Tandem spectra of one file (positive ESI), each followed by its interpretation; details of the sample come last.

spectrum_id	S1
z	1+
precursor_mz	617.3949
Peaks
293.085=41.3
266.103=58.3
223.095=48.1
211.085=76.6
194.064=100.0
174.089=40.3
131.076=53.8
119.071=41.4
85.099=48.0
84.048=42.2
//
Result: Low-mass fragments fit 85.099 C6H13+. No formula scored well. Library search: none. RT = 2.9 min

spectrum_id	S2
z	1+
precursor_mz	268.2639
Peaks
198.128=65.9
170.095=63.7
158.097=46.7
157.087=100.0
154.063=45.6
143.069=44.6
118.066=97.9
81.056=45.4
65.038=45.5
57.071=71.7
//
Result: Ion formula probably C17H34NO+. This scan alone may not settle the call. Some main peaks are unassigned, so the spectrum may be mixed. RT = 2.2 min

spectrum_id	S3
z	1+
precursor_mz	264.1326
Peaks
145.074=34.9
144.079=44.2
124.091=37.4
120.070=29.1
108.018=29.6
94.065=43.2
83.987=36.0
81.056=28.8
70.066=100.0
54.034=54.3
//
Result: Low-mass fragments fit 108.018 C4H2N3O+, 70.066 C4H8N+, 54.034 C3H4N+. Commonly read as 70.066 (proline immonium), though other structures fit. Formula candidates: C13H18N3O3+ (score 0.46, explains 67%). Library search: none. RT = 0.8 min

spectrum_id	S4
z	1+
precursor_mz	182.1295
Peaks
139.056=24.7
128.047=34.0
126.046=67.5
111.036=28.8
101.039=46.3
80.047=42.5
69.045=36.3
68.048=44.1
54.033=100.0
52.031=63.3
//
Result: Low-mass fragments fit 69.045 C3H5N2+, 54.033 C3H4N+. No formula scored well. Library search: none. RT = 1.6 min

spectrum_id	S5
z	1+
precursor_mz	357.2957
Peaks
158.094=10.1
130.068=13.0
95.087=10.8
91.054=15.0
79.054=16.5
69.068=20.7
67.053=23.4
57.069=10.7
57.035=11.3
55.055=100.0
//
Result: Low-mass fragments fit 79.054 C6H7+, 69.068 C5H9+, 57.069 C4H9+, 57.035 C3H5O+, 55.055 C4H7+. Formula candidates: C21H41O4+ (score 0.17, explains 63%). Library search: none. RT = 2.4 min

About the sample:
Sample origin: Antarctic bacteria
Instrument: Agilent QTOF
Data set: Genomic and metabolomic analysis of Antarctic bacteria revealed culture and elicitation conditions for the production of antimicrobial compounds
